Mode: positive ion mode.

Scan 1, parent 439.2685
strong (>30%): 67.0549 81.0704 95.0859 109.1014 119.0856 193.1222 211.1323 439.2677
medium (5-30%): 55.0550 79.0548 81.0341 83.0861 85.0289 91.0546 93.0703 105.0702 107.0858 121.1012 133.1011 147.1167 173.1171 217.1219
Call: Likely formula C24H38O7 ([M+H]+, ion C24H39O7+). (p = 0.74). Collision energy 27.5.
Annotated peaks: 439.2677 C24H39O7+ (precursor); 217.1219 C14H17O2+; 211.1323 C12H19O3+; 193.1222 C12H17O2+; 173.1171 C9H17O3+; 147.1167 C11H15+; 133.1011 C10H13+; 121.1012 C9H13+; 119.0856 C9H11+; 109.1014 C8H13+; 107.0858 C8H11+; 105.0702 C8H9+; 95.0859 C7H11+; 93.0703 C7H9+; 91.0546 C7H7+; 85.0289 C4H5O2+; 83.0861 C6H11+; 81.0704 C6H9+; 81.0341 C5H5O+; 79.0548 C6H7+; 67.0549 C5H7+; 55.0550 C4H7+

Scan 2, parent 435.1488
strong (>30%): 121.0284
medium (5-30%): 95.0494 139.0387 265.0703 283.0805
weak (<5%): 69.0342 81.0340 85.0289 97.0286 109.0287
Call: Tentatively O=C(OCC1OC(OCC(O)C(O)C(O)CO)C(O)C(O)C1O)c1ccc(O)cc1 or a related isomer (C18H26O12, [M+H]+). (p = 0.50). Collision energy 27.5.
Annotated peaks: 283.0805 C13H15O7+; 139.0387 C7H7O3+; 121.0284 C7H5O2+; 95.0494 C6H7O+; 85.0289 C4H5O2+; 81.0340 C5H5O+
Structure candidates for C18H26O12 [M+H]+, most likely first: O=C(OCC1OC(OCC(O)C(O)C(O)CO)C(O)C(O)C1O)c1ccc(O)cc1 (13%); something else (87%)

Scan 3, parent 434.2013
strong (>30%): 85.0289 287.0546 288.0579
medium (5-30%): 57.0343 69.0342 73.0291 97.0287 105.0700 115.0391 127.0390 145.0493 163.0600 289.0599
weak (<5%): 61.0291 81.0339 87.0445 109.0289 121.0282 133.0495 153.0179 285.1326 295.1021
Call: The ion is C19H32NO10+. Much of the strong signal is not assigned to this ion. Collision energy 27.5.

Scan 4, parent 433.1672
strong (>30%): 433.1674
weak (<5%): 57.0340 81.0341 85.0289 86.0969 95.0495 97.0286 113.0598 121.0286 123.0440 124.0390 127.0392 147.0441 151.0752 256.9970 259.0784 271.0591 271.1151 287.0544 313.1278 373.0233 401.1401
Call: Losses from the precursor: C6H10O5 to 271.1151. Low-mass fragments fit 127.0392 C6H7O3+, 124.0390 C6H6NO2+, 123.0440 C7H7O2+, 113.0598 C6H9O2+, 97.0286 C5H5O2+, 95.0495 C6H7O+, 86.0969 C5H12N+, 85.0289 C4H5O2+, 81.0341 C5H5O+, 57.0340 C3H5O+. Collision energy 27.5.

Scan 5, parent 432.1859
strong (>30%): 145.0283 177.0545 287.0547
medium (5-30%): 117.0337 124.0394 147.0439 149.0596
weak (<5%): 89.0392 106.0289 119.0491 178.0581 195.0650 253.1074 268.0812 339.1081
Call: Tentative composition C19H30NO10+. (p = 0.81). Collision energy 27.5.
Annotated peaks: 177.0545 C10H9O3+; 149.0596 C9H9O2+; 147.0439 C9H7O2+; 145.0283 C9H5O2+; 124.0394 C6H6NO2+; 117.0337 C8H5O+

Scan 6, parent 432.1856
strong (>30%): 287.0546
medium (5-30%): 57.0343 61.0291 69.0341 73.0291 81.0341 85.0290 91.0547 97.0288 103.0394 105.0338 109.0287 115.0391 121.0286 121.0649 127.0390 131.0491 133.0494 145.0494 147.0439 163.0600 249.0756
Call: The ion is C19H30NO10+. (p = 1.00). Collision energy 27.5.
Annotated peaks: 163.0600 C6H11O5+; 147.0439 C9H7O2+; 145.0494 C6H9O4+; 133.0494 C5H9O4+; 131.0491 C9H7O+; 127.0390 C6H7O3+; 121.0649 C8H9O+; 121.0286 C7H5O2+; 115.0391 C5H7O3+; 109.0287 C6H5O2+; 105.0338 C7H5O+; 103.0394 C4H7O3+; 97.0288 C5H5O2+; 91.0547 C7H7+; 85.0290 C4H5O2+; 81.0341 C5H5O+; 73.0291 C3H5O2+; 69.0341 C4H5O+; 61.0291 C2H5O2+; 57.0343 C3H5O+

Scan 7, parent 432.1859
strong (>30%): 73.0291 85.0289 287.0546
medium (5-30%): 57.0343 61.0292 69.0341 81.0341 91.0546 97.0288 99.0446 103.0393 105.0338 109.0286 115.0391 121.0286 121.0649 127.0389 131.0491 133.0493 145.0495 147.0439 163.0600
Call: The ion is C19H30NO10+. (p = 1.00). Collision energy 27.5.
Annotated peaks: 163.0600 C6H11O5+; 147.0439 C9H7O2+; 145.0495 C6H9O4+; 133.0493 C5H9O4+; 131.0491 C9H7O+; 127.0389 C6H7O3+; 121.0649 C8H9O+; 121.0286 C7H5O2+; 115.0391 C5H7O3+; 109.0286 C6H5O2+; 105.0338 C7H5O+; 103.0393 C4H7O3+; 99.0446 C5H7O2+; 97.0288 C5H5O2+; 91.0546 C7H7+; 85.0289 C4H5O2+; 81.0341 C5H5O+; 73.0291 C3H5O2+; 69.0341 C4H5O+; 61.0292 C2H5O2+; 57.0343 C3H5O+

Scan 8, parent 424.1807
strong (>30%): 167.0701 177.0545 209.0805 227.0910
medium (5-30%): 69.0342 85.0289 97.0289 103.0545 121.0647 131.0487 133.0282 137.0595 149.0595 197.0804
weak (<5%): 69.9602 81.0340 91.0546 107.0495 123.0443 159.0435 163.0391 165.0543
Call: Tentatively COc1cc(C(O)C(CO)OC2OC(CO)C(O)C(O)C2O)cc(OC)c1O or a related isomer (C17H26O11, [M+NH4]+). (p = 0.51). Collision energy 27.5.
Annotated peaks: 227.0910 C11H15O5+; 209.0805 C11H13O4+; 197.0804 C10H13O4+; 177.0545 C10H9O3+; 167.0701 C9H11O3+; 159.0435 C10H7O2+; 149.0595 C9H9O2+; 137.0595 C8H9O2+; 133.0282 C8H5O2+; 131.0487 C9H7O+; 121.0647 C8H9O+; 107.0495 C7H7O+; 103.0545 C8H7+; 97.0289 C5H5O2+; 91.0546 C7H7+; 85.0289 C4H5O2+; 69.0342 C4H5O+
Structure candidates for C17H26O11 [M+NH4]+, most likely first: COc1cc(C(O)C(O)CO)cc(OC)c1OC1OC(CO)C(O)C(O)C1O (15%); COc1cc(C(O)C(CO)OC2OC(CO)C(O)C(O)C2O)cc(OC)c1O (13%); COc1cc(C(OC2OC(CO)C(O)C(O)C2O)C(O)CO)cc(OC)c1O (12%); COc1cc(C(O)C(O)COC2OC(CO)C(O)C(O)C2O)cc(OC)c1O (3%); something else (57%)

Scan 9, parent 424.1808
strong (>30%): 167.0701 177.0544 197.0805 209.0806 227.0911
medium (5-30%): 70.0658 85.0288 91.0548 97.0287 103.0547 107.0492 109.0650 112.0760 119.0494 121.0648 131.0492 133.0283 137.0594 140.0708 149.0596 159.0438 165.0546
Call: Likely formula C17H26O11 ([M+NH4]+, ion C17H30NO11+). (p = 0.97). Collision energy 27.5.
Annotated peaks: 227.0911 C11H15O5+; 209.0806 C11H13O4+; 197.0805 C10H13O4+; 177.0544 C10H9O3+; 167.0701 C9H11O3+; 165.0546 C9H9O3+; 159.0438 C10H7O2+; 149.0596 C9H9O2+; 137.0594 C8H9O2+; 133.0283 C8H5O2+; 131.0492 C9H7O+; 121.0648 C8H9O+; 119.0494 C8H7O+; 109.0650 C7H9O+; 107.0492 C7H7O+; 103.0547 C8H7+; 97.0287 C5H5O2+; 91.0548 C7H7+; 85.0288 C4H5O2+
Structure candidates for C17H26O11 [M+NH4]+, most likely first: COc1cc(C(O)C(O)CO)cc(OC)c1OC1OC(CO)C(O)C(O)C1O (10%); something else (90%)

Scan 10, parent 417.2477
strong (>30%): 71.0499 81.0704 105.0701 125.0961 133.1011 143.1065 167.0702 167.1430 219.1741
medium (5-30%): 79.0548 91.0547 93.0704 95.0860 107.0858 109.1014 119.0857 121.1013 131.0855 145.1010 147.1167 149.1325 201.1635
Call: Likely formula C21H36O8 ([M+H]+, ion C21H37O8+). (p = 0.82). Collision energy 27.5.
Annotated peaks: 219.1741 C15H23O+; 201.1635 C15H21+; 167.1430 C11H19O+; 167.0702 C9H11O3+; 149.1325 C11H17+; 147.1167 C11H15+; 145.1010 C11H13+; 143.1065 C8H15O2+; 133.1011 C10H13+; 131.0855 C10H11+; 125.0961 C8H13O+; 121.1013 C9H13+; 119.0857 C9H11+; 109.1014 C8H13+; 107.0858 C8H11+; 105.0701 C8H9+; 95.0860 C7H11+; 93.0704 C7H9+; 91.0547 C7H7+; 81.0704 C6H9+; 79.0548 C6H7+; 71.0499 C4H7O+

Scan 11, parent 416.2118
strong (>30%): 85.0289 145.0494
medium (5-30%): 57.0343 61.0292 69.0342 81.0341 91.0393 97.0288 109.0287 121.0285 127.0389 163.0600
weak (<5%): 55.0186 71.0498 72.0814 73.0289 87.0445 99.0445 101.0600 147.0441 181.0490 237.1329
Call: Tentatively CCCCOC1OC(CO)C(OC2OC(CO)C(O)C(O)C2O)C(O)C1O or a related isomer (C16H30O11, [M+NH4]+). (p = 0.52). Collision energy 27.5.
Annotated peaks: 237.1329 C10H21O6+; 181.0490 C9H9O4+; 163.0600 C6H11O5+; 145.0494 C6H9O4+; 127.0389 C6H7O3+; 121.0285 C7H5O2+; 109.0287 C6H5O2+; 99.0445 C5H7O2+; 97.0288 C5H5O2+; 91.0393 C3H7O3+; 85.0289 C4H5O2+; 81.0341 C5H5O+; 73.0289 C3H5O2+; 69.0342 C4H5O+; 61.0292 C2H5O2+; 57.0343 C3H5O+
Structure candidates for C16H30O11 [M+NH4]+, most likely first: CCCCOC1OC(CO)C(OC2OC(CO)C(O)C(O)C2O)C(O)C1O (34%); something else (66%)

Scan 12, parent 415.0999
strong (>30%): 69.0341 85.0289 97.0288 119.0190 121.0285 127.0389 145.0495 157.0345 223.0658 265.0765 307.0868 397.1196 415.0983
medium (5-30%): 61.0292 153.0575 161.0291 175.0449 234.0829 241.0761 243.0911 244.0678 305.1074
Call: Low-mass fragments fit 127.0389 C6H7O3+, 97.0288 C5H5O2+, 85.0289 C4H5O2+, 69.0341 C4H5O+. Collision energy 27.5.

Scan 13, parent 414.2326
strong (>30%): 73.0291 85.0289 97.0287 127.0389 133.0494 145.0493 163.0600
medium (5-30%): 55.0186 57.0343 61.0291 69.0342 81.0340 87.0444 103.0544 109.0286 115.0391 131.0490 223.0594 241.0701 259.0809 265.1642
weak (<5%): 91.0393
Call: Tentatively hexyl 6-O-pentopyranosylhexopyranoside, CCCCCCOC1OC(COC2OCC(O)C(O)C2O)C(O)C(O)C1O or a related isomer (C17H32O10, [M+NH4]+). Class: Fatty Acyls. (p = 0.61). Collision energy 27.5.
Annotated peaks: 265.1642 C12H25O6+; 223.0594 C11H11O5+; 163.0600 C6H11O5+; 145.0493 C6H9O4+; 133.0494 C5H9O4+; 131.0490 C9H7O+; 127.0389 C6H7O3+; 115.0391 C5H7O3+; 109.0286 C6H5O2+; 103.0544 C8H7+; 97.0287 C5H5O2+; 91.0393 C3H7O3+; 87.0444 C4H7O2+; 85.0289 C4H5O2+; 81.0340 C5H5O+; 73.0291 C3H5O2+; 69.0342 C4H5O+; 61.0291 C2H5O2+; 57.0343 C3H5O+; 55.0186 C3H3O+
Structure candidates for C17H32O10 [M+NH4]+, most likely first: hexyl 6-O-pentopyranosylhexopyranoside, CCCCCCOC1OC(COC2OCC(O)C(O)C2O)C(O)C(O)C1O (61%); 1-Hexanol arabinosylglucoside, CCCCCCOC1OC(COC2OC(CO)C(O)C2O)C(O)C(O)C1O (3%); something else (36%)

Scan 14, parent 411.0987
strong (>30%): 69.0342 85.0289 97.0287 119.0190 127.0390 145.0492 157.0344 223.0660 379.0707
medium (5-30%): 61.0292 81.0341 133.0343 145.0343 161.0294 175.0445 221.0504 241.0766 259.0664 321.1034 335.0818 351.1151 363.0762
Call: Low-mass fragments fit 127.0390 C6H7O3+, 97.0287 C5H5O2+, 85.0289 C4H5O2+, 81.0341 C5H5O+, 69.0342 C4H5O+. Collision energy 27.5.

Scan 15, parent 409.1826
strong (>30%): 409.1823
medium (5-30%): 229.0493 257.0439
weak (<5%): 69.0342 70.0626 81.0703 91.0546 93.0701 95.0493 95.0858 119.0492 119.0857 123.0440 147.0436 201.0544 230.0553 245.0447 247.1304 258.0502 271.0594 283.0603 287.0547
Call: Losses from the precursor: C6H10O5 to 247.1304. Low-mass fragments fit 123.0440 C7H7O2+. Collision energy 27.5.

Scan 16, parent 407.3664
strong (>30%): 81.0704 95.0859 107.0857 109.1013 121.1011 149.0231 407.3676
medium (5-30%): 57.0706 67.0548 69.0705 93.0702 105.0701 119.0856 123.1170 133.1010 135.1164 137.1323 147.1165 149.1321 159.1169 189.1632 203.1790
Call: The ion is C30H47+. (p = 0.97). Collision energy 27.5.
Annotated peaks: 407.3676 C30H47+ (precursor); 203.1790 C15H23+; 189.1632 C14H21+; 159.1169 C12H15+; 149.1321 C11H17+; 147.1165 C11H15+; 137.1323 C10H17+; 135.1164 C10H15+; 133.1010 C10H13+; 123.1170 C9H15+; 121.1011 C9H13+; 119.0856 C9H11+; 109.1013 C8H13+; 107.0857 C8H11+; 105.0701 C8H9+; 95.0859 C7H11+; 93.0702 C7H9+; 81.0704 C6H9+; 69.0705 C5H9+; 67.0548 C5H7+; 57.0706 C4H9+

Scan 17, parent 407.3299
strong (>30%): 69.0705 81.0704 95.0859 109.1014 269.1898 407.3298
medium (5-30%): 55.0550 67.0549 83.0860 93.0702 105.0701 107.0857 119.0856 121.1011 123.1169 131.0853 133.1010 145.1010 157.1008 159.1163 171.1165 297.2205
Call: Candidate ion formulas, none certain: C29H43O+ (92% of fragment height). If C29H43O+: assigned ions: 297.2205 C21H29O+, 269.1898 C19H25O+, 171.1165 C13H15+, 159.1163 C12H15+, 157.1008 C12H13+, 145.1010 C11H13+, 133.1010 C10H13+, 131.0853 C10H11+, 123.1169 C9H15+, 121.1011 C9H13+, 119.0856 C9H11+, 109.1014 C8H13+, 107.0857 C8H11+, 105.0701 C8H9+, 95.0859 C7H11+, 93.0702 C7H9+, 83.0860 C6H11+, 81.0704 C6H9+, 69.0705 C5H9+, 67.0549 C5H7+, 55.0550 C4H7+. Collision energy 27.5.

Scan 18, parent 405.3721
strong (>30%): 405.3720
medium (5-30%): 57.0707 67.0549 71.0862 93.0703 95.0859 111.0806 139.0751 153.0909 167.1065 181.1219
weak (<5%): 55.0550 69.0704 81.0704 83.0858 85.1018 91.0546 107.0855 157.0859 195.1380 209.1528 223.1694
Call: Candidate ion formulas, none certain: C27H49O2+ (85% of fragment height). If C27H49O2+: fragment formulas: 223.1694 C14H23O2+, 209.1528 C13H21O2+, 195.1380 C12H19O2+, 181.1219 C11H17O2+, 167.1065 C10H15O2+, 153.0909 C9H13O2+, 139.0751 C8H11O2+, 111.0806 C7H11O+, 107.0855 C8H11+, 95.0859 C7H11+, 93.0703 C7H9+, 91.0546 C7H7+, 85.1018 C6H13+, 83.0858 C6H11+, 81.0704 C6H9+, 71.0862 C5H11+, 69.0704 C5H9+, 67.0549 C5H7+, 57.0707 C4H9+, 55.0550 C4H7+. Collision energy 27.5.

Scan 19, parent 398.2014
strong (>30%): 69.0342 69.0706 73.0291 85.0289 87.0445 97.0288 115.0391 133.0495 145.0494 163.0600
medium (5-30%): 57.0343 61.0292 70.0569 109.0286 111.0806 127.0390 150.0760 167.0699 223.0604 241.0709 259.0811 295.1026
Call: Tentatively C=C(C)CCOC1OC(COC2OCC(O)C(O)C2O)C(O)C(O)C1O or a related isomer (C16H28O10, [M+NH4]+). (p = 0.52). Collision energy 27.5.
Annotated peaks: 295.1026 C11H19O9+; 167.0699 C9H11O3+; 163.0600 C6H11O5+; 150.0760 C5H12NO4+; 145.0494 C6H9O4+; 133.0495 C5H9O4+; 127.0390 C6H7O3+; 115.0391 C5H7O3+; 111.0806 C7H11O+; 109.0286 C6H5O2+; 97.0288 C5H5O2+; 87.0445 C4H7O2+; 85.0289 C4H5O2+; 73.0291 C3H5O2+; 69.0706 C5H9+; 69.0342 C4H5O+; 61.0292 C2H5O2+; 57.0343 C3H5O+
Structure candidates for C16H28O10 [M+NH4]+, most likely first: C=C(C)CCOC1OC(COC2OCC(O)C(O)C2O)C(O)C(O)C1O (8%); C=C(C)CCOC1OC(COC2OC(CO)C(O)C2O)C(O)C(O)C1O (5%); CCC=CCOC1OC(COC2OCC(O)C(O)C2O)C(O)C(O)C1O (5%); something else (82%)

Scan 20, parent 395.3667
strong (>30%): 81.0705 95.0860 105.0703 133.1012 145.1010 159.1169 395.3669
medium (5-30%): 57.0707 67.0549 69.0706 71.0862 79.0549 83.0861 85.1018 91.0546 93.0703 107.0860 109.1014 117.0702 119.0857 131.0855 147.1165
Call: Candidate ion formulas, none certain: C29H47+ (90% of fragment height). If C29H47+: fragment formulas: 159.1169 C12H15+, 147.1165 C11H15+, 145.1010 C11H13+, 133.1012 C10H13+, 131.0855 C10H11+, 119.0857 C9H11+, 117.0702 C9H9+, 109.1014 C8H13+, 107.0860 C8H11+, 105.0703 C8H9+, 95.0860 C7H11+, 93.0703 C7H9+, 91.0546 C7H7+, 85.1018 C6H13+, 83.0861 C6H11+, 81.0705 C6H9+, 79.0549 C6H7+, 71.0862 C5H11+, 69.0706 C5H9+, 67.0549 C5H7+, 57.0707 C4H9+. Collision energy 27.5.

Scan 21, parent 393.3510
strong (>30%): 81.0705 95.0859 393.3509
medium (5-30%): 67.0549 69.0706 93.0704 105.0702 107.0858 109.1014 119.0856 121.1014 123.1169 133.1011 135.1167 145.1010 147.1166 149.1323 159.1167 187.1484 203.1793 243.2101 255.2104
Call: Tentative composition C29H45+. (p = 0.86). Collision energy 27.5.
Annotated peaks: 393.3509 C29H45+ (precursor); 255.2104 C19H27+; 243.2101 C18H27+; 203.1793 C15H23+; 187.1484 C14H19+; 159.1167 C12H15+; 149.1323 C11H17+; 147.1166 C11H15+; 145.1010 C11H13+; 135.1167 C10H15+; 133.1011 C10H13+; 123.1169 C9H15+; 121.1014 C9H13+; 119.0856 C9H11+; 109.1014 C8H13+; 107.0858 C8H11+; 105.0702 C8H9+; 95.0859 C7H11+; 93.0704 C7H9+; 81.0705 C6H9+; 69.0706 C5H9+; 67.0549 C5H7+

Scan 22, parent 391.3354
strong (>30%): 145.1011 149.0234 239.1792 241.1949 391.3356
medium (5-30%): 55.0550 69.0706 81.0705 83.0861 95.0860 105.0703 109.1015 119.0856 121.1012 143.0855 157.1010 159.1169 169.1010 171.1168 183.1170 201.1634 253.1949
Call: Candidate ion formulas, none certain: C29H43+ (85% of fragment height). If C29H43+: main product ions: 253.1949 C19H25+, 241.1949 C18H25+, 239.1792 C18H23+, 201.1634 C15H21+, 183.1170 C14H15+, 171.1168 C13H15+, 169.1010 C13H13+, 159.1169 C12H15+, 157.1010 C12H13+, 145.1011 C11H13+, 143.0855 C11H11+, 121.1012 C9H13+, 119.0856 C9H11+, 109.1015 C8H13+, 105.0703 C8H9+, 95.0860 C7H11+, 83.0861 C6H11+, 81.0705 C6H9+, 69.0706 C5H9+, 55.0550 C4H7+. Collision energy 27.5.
